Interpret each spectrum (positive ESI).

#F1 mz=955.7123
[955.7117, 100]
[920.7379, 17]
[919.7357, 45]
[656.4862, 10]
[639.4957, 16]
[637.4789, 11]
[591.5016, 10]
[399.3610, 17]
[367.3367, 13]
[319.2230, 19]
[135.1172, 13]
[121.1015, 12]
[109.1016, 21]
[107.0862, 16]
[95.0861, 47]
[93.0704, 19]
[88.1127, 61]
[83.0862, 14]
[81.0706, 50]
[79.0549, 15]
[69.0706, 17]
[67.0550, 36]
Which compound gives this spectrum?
Losses from the precursor: HCl to 919.7357. Fragments with one fitting formula: 135.1172 C10H15+, 121.1015 C9H13+, 109.1016 C8H13+, 107.0862 C8H11+, 95.0861 C7H11+, 93.0704 C7H9+, 88.1127 C5H14N+, 83.0862 C6H11+, 81.0706 C6H9+, 79.0549 C6H7+, 69.0706 C5H9+, 67.0550 C5H7+. It comes off at 708 s.

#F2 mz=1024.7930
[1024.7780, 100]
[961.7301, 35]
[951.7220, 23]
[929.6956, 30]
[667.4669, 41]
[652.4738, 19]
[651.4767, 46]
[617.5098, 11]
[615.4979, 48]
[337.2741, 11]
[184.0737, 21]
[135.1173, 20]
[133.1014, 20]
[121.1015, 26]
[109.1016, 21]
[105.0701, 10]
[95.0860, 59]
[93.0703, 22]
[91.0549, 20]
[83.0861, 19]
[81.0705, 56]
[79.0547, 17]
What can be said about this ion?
Fragments with one fitting formula: 135.1173 C10H15+, 133.1014 C10H13+, 121.1015 C9H13+, 109.1016 C8H13+, 105.0701 C8H9+, 95.0860 C7H11+, 93.0703 C7H9+, 91.0549 C7H7+, 83.0861 C6H11+, 81.0705 C6H9+, 79.0547 C6H7+. Often a marker: 91.0549 (benzyl or tropylium); isomers are possible. It comes off at 631 s.

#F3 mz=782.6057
[642.5873, 18]
[641.5870, 62] = C43H77O3+ loss of C2H8NO4P
[385.3462, 25] = C27H45O+
[367.3359, 30] = C27H43+
[303.2323, 7] = C20H31O2+
[184.0733, 45]
[159.1170, 12] = C12H15+
[147.1169, 6] = C11H15+
[133.1015, 8] = C10H13+
[105.0703, 6] = C8H9+
[95.0859, 11] = C7H11+
[93.0704, 9] = C7H9+
[88.1125, 8] = C5H14N+
[86.0969, 10] = C5H12N+
[85.1017, 17] = C6H13+
[83.0862, 6] = C6H11+
[81.0706, 15] = C6H9+
[71.0863, 28] = C5H11+
[69.0705, 6] = C5H9+
[59.0611, 100]
[57.0706, 23] = C4H9+
[57.0344, 11] = C3H5O+
What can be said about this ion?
Ion formula probably C45H85NO7P+. Estimated probability 0.69. It comes off at 650 s.

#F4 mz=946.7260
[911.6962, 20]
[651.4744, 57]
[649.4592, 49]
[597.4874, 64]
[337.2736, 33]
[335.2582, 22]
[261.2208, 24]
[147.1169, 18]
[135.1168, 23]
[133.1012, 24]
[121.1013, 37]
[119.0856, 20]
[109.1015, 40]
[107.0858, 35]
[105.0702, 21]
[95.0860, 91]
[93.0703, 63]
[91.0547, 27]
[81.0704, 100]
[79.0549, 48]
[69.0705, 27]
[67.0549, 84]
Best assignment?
Losses from the precursor: H2O + NH3 to 911.6962. Fragments with one fitting formula: 147.1169 C11H15+, 135.1168 C10H15+, 133.1012 C10H13+, 121.1013 C9H13+, 119.0856 C9H11+, 109.1015 C8H13+, 107.0858 C8H11+, 105.0702 C8H9+, 95.0860 C7H11+, 93.0703 C7H9+, 91.0547 C7H7+, 81.0704 C6H9+, 79.0549 C6H7+, 69.0705 C5H9+, 67.0549 C5H7+. Often a marker: 91.0547 (benzyl or tropylium); isomers are possible. It comes off at 679 s.

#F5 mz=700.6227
[371.3579, 6]
[370.3548, 38]
[369.3513, 100] = C27H45+
[243.2105, 6] = C18H27+
[175.1480, 9] = C13H19+
[161.1324, 17] = C12H17+
[149.1326, 9] = C11H17+
[147.1168, 29] = C11H15+
[135.1169, 15] = C10H15+
[133.1013, 9] = C10H13+
[123.1170, 8] = C9H15+
[121.1012, 8] = C9H13+
[109.1015, 18] = C8H13+
[107.0860, 8] = C8H11+
[105.0703, 7] = C8H9+
[97.1016, 7] = C7H13+
[95.0860, 22] = C7H11+
[93.0704, 6] = C7H9+
[83.0861, 8] = C6H11+
[81.0705, 17] = C6H9+
[69.0705, 7] = C5H9+
[67.0549, 6] = C5H7+
What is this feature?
C45H82NO4+; most likely C45H78O4 as [M+NH4]+. No structure assigned. Estimated probability 0.79. It comes off at 685 s.

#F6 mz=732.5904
[592.5370, 24]
[591.5358, 100] = C38H71O4+ loss of C3H12NO3P
[505.6728, 6]
[441.9337, 6]
[288.2961, 6]
[184.0737, 31]
[97.1018, 9] = C7H13+
[95.0863, 17] = C7H11+
[91.8728, 5]
[88.1125, 9] = C5H14N+
[87.9143, 4]
[86.0972, 5] = C5H12N+
[85.1018, 9] = C6H13+
[83.0859, 8] = C6H11+
[81.0705, 9] = C6H9+
[72.0131, 4]
[71.0861, 8] = C5H11+
[69.0706, 8] = C5H9+
[67.0548, 7] = C5H7+
[59.0612, 9]
[57.0706, 7] = C4H9+
Best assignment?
C41H83NO7P+; most likely C41H82NO7P as [M+H]+. No structure assigned. Estimated probability 0.70. It comes off at 602 s.

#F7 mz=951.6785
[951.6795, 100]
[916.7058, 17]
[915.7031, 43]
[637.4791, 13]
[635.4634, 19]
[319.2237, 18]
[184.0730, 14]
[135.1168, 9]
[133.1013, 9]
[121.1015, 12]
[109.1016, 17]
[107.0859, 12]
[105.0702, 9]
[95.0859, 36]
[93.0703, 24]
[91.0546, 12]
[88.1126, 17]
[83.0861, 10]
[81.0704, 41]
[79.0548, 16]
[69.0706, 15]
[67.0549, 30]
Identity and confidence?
Losses from the precursor: HCl to 915.7031. Fragments with one fitting formula: 135.1168 C10H15+, 133.1013 C10H13+, 121.1015 C9H13+, 109.1016 C8H13+, 107.0859 C8H11+, 105.0702 C8H9+, 95.0859 C7H11+, 93.0703 C7H9+, 91.0546 C7H7+, 88.1126 C5H14N+, 83.0861 C6H11+, 81.0704 C6H9+, 79.0548 C6H7+, 69.0706 C5H9+, 67.0549 C5H7+. Often a marker: 91.0546 (benzyl or tropylium); isomers are possible. It comes off at 681 s.

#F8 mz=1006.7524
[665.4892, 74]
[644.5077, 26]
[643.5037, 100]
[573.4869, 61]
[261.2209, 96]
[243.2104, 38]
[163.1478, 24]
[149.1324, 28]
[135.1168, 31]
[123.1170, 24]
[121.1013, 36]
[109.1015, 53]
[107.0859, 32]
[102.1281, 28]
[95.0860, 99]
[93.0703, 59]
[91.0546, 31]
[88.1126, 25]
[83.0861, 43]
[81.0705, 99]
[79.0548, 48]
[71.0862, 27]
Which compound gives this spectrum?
Fragments with one fitting formula: 149.1324 C11H17+, 135.1168 C10H15+, 123.1170 C9H15+, 121.1013 C9H13+, 109.1015 C8H13+, 107.0859 C8H11+, 102.1281 C6H16N+, 95.0860 C7H11+, 93.0703 C7H9+, 91.0546 C7H7+, 88.1126 C5H14N+, 83.0861 C6H11+, 81.0705 C6H9+, 79.0548 C6H7+, 71.0862 C5H11+. Often a marker: 91.0546 (benzyl or tropylium); isomers are possible. It comes off at 713 s.

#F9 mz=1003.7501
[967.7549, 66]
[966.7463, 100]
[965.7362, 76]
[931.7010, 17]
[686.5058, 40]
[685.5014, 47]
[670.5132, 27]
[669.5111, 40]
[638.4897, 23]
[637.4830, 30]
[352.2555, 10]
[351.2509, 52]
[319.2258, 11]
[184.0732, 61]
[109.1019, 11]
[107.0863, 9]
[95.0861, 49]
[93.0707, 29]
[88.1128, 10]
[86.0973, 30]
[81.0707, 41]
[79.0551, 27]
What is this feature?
Fragments with one fitting formula: 109.1019 C8H13+, 107.0863 C8H11+, 95.0861 C7H11+, 93.0707 C7H9+, 88.1128 C5H14N+, 86.0973 C5H12N+, 81.0707 C6H9+, 79.0551 C6H7+. It comes off at 628 s.

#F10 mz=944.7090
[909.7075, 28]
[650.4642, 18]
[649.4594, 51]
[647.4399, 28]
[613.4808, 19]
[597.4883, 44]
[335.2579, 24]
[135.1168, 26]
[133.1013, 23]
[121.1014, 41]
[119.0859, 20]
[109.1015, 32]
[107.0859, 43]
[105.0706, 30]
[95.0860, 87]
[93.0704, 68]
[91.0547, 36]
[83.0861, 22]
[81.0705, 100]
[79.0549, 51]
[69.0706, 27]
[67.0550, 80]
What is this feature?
Fragments with one fitting formula: 135.1168 C10H15+, 133.1013 C10H13+, 121.1014 C9H13+, 119.0859 C9H11+, 109.1015 C8H13+, 107.0859 C8H11+, 105.0706 C8H9+, 95.0860 C7H11+, 93.0704 C7H9+, 91.0547 C7H7+, 83.0861 C6H11+, 81.0705 C6H9+, 79.0549 C6H7+, 69.0706 C5H9+, 67.0550 C5H7+. Often a marker: 91.0547 (benzyl or tropylium); isomers are possible. It comes off at 668 s.

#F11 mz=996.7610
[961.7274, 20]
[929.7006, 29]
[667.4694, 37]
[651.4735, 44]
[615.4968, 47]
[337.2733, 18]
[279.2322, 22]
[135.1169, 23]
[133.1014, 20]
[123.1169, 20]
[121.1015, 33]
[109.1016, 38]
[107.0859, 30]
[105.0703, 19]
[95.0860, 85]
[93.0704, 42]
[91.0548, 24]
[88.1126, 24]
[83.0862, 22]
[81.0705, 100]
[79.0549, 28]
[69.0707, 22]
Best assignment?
Losses from the precursor: H2O + NH3 to 961.7274. Fragments with one fitting formula: 135.1169 C10H15+, 133.1014 C10H13+, 123.1169 C9H15+, 121.1015 C9H13+, 109.1016 C8H13+, 107.0859 C8H11+, 105.0703 C8H9+, 95.0860 C7H11+, 93.0704 C7H9+, 91.0548 C7H7+, 88.1126 C5H14N+, 83.0862 C6H11+, 81.0705 C6H9+, 79.0549 C6H7+, 69.0707 C5H9+. Often a marker: 91.0548 (benzyl or tropylium); isomers are possible. It comes off at 631 s.

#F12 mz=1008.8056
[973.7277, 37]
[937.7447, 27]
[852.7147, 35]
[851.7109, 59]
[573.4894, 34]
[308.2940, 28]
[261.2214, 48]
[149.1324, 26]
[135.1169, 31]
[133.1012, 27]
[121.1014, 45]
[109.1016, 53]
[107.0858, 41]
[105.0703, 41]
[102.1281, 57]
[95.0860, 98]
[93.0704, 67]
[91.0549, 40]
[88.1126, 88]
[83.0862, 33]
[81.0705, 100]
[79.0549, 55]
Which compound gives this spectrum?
Fragments with one fitting formula: 149.1324 C11H17+, 135.1169 C10H15+, 133.1012 C10H13+, 121.1014 C9H13+, 109.1016 C8H13+, 107.0858 C8H11+, 105.0703 C8H9+, 102.1281 C6H16N+, 95.0860 C7H11+, 93.0704 C7H9+, 91.0549 C7H7+, 88.1126 C5H14N+, 83.0862 C6H11+, 81.0705 C6H9+, 79.0549 C6H7+. Often a marker: 91.0549 (benzyl or tropylium); isomers are possible. It comes off at 702 s.

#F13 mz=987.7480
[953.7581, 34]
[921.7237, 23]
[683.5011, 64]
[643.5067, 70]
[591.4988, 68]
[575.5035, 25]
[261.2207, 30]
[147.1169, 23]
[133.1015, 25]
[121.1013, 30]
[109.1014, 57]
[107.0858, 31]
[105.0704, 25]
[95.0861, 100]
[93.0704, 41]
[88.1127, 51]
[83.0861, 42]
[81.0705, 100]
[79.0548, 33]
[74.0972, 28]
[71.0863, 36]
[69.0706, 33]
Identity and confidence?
Fragments with one fitting formula: 147.1169 C11H15+, 133.1015 C10H13+, 121.1013 C9H13+, 109.1014 C8H13+, 107.0858 C8H11+, 105.0704 C8H9+, 95.0861 C7H11+, 93.0704 C7H9+, 88.1127 C5H14N+, 83.0861 C6H11+, 81.0705 C6H9+, 79.0548 C6H7+, 74.0972 C4H12N+, 71.0863 C5H11+, 69.0706 C5H9+. It comes off at 679 s.

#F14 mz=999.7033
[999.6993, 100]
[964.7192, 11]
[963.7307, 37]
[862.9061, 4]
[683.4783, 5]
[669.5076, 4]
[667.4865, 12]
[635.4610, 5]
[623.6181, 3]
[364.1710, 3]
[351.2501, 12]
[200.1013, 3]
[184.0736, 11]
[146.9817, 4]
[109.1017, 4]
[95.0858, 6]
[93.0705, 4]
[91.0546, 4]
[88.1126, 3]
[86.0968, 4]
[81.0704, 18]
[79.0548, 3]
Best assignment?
Losses from the precursor: HCl to 963.7307. Fragments with one fitting formula: 109.1017 C8H13+, 95.0858 C7H11+, 93.0705 C7H9+, 91.0546 C7H7+, 88.1126 C5H14N+, 86.0968 C5H12N+, 81.0704 C6H9+, 79.0548 C6H7+. It comes off at 581 s.

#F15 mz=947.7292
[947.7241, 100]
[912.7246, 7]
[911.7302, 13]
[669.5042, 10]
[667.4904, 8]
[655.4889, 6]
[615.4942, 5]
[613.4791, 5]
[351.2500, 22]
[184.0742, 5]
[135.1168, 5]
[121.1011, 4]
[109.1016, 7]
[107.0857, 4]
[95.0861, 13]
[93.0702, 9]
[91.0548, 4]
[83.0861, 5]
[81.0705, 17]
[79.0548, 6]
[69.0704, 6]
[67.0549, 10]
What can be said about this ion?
Fragments with one fitting formula: 135.1168 C10H15+, 121.1011 C9H13+, 109.1016 C8H13+, 107.0857 C8H11+, 95.0861 C7H11+, 93.0702 C7H9+, 91.0548 C7H7+, 83.0861 C6H11+, 81.0705 C6H9+, 79.0548 C6H7+, 69.0704 C5H9+, 67.0549 C5H7+. Often a marker: 91.0548 (benzyl or tropylium); isomers are possible. It comes off at 673 s.

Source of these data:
Organism or sample type: Homo sapiens
Preparation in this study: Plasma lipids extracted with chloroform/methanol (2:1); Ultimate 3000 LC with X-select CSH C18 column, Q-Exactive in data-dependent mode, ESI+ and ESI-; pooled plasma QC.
Extract: chloroform/methanol (2:1)
Material: plasma
Project: Metabolic detection of malignant brain gliomas through lipidomic analysis
